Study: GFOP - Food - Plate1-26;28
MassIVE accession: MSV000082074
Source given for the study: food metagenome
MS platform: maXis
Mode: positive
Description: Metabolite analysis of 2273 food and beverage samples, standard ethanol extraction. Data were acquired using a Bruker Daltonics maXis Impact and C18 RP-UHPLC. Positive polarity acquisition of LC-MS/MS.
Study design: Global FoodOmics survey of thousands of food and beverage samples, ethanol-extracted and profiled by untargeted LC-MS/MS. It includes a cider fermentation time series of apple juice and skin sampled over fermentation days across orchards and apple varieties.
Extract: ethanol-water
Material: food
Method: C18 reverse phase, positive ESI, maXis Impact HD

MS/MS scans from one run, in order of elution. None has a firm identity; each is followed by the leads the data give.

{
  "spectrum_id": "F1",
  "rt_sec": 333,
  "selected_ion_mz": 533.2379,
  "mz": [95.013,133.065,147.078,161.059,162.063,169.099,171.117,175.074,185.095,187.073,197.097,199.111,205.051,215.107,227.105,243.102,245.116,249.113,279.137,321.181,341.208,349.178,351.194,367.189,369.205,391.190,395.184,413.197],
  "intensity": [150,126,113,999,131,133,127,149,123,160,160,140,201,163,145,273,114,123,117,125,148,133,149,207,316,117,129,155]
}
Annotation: Tentatively Nomilinic acid, CC(=O)OC(CC(=O)O)C1(C)C(C(C)(C)O)CC(=O)C2(C)C1CCC1(C)C(c3ccoc3)OC(=O)C3OC312 or a related isomer (C28H36O10, [M+H]+).
Ranked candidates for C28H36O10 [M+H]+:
Nomilinic acid, CC(=O)OC(CC(=O)O)C1(C)C(C(C)(C)O)CC(=O)C2(C)C1CCC1(C)C(c3ccoc3)OC(=O)C3OC312 0.29
CC(=O)OC(C)(C)C1C(=O)CC2(C)C(CCC3(C)C(c4ccoc4)OC(=O)C4OC432)C1(C)C(O)CC(=O)O 0.06
CC(=O)OC1CC2C(C)(C)OC(=O)CC(O)C2(C)C2C(O)CC3(C)C(c4ccoc4)OC(=O)C4OC43C12C 0.05
not listed 0.60
Peaks:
95.013: C5H3O2+
133.065: C9H9O+
161.059: C10H9O2+
171.117: C13H15+
175.074: C11H11O2+
185.095: C13H13O+
187.073: C12H11O2+
199.111: C14H15O+
215.107: C14H15O2+
227.105: C15H15O2+
243.102: C15H15O3+
245.116: C15H17O3+
249.113: C14H17O4+
279.137: C19H19O2+
341.208: C22H29O3+
349.178: C23H25O3+
351.194: C23H27O3+
367.189: C23H27O4+
369.205: C23H29O4+
391.190: C25H27O4+
395.184: C24H27O5+

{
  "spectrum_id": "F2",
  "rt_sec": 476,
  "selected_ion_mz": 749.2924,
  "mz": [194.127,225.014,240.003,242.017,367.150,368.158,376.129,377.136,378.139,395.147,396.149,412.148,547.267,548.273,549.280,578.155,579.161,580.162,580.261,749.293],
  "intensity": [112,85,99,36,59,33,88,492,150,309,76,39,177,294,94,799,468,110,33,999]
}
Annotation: Tentatively CC(=CCOc1c2c(cc3occc13)OC1(C=C2)OC(CCC(C)=CCOc2c3ccoc3cc3oc(=O)ccc23)C(C)(C)O1)CCC(O)C(C)(C)O or a related isomer (C42H46O11, [M+Na]+). Class: Coumarins and derivatives.
Ranked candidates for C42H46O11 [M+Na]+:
CC(=CCOc1c2c(cc3occc13)OC1(C=C2)OC(CCC(C)=CCOc2c3ccoc3cc3oc(=O)ccc23)C(C)(C)O1)CCC(O)C(C)(C)O 0.37
Paradisin A, CC(=CCOc1c2ccoc2cc2oc(=O)ccc12)CCC(OC(C)(C)C(O)CCC(C)=CCOc1c2ccoc2cc2oc(=O)ccc12)C(C)(C)O 0.19
CC(=CCOc1c2c(cc3ccoc13)OC1(C=C2)OC(CCC(C)=CCOc2c3ccoc3cc3oc(=O)ccc23)C(C)(C)O1)CCC(O)C(C)(C)O 0.04
not listed 0.40
Peaks:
225.014: C11H6NaO4+
367.150: C20H24NaO5+
578.155: C32H27NaO9+•
749.293: precursor

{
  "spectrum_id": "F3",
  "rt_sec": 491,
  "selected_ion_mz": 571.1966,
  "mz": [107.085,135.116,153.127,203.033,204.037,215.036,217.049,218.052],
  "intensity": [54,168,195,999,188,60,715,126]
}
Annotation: Small ions: 135.116 C10H15+, 107.085 C8H11+. Ranked ion formulas (unconfirmed): C21H35N2O16+, score 0.12. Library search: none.

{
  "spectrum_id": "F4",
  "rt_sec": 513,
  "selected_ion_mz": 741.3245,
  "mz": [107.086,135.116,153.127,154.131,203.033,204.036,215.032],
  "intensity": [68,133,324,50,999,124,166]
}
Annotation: Ion formula probably C43H49O11+.
Ranked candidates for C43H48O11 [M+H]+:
CC(=CCOc1c2ccoc2cc2oc(=O)ccc12)CCCC(OC(C)(C)C(O)CCC(C)=CCOc1c2ccoc2cc2oc(=O)ccc12)C(C)(C)O (in silico) 0.11
not listed 0.89
Peaks:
107.086: C8H11+
135.116: C10H15+
153.127: C10H17O+
203.033: C11H7O4+
215.032: C12H7O4+

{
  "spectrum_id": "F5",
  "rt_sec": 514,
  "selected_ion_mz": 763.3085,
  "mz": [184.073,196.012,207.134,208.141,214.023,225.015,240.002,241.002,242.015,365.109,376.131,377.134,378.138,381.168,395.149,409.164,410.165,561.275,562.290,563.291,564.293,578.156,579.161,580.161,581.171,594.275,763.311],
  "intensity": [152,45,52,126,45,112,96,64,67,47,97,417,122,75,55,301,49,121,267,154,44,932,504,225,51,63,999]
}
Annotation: Ion C43H48NaO11+, likely [M+Na]+ of C43H48O11; structure open.
Ranked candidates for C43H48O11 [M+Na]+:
COC(C)(C)C(O)CCC(C)=CCOc1c2c(cc3occc13)OC1(C=C2)OC(CCC(C)=CCOc2c3ccoc3cc3oc(=O)ccc23)C(C)(C)O1 (in silico) 0.08
CC(=CCOc1c2c(cc3occc13)OC1(C=C2)OC(CCC(C)=CCOc2c3ccoc3cc3oc(=O)ccc23)C(C)(C)O1)CCCC(O)C(C)(C)O (in silico) 0.05
not listed 0.87
Peaks:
184.073: C9H12O4+•
207.134: C11H20NaO2+
225.015: C11H6NaO4+
578.156: C32H27NaO9+•
763.311: precursor
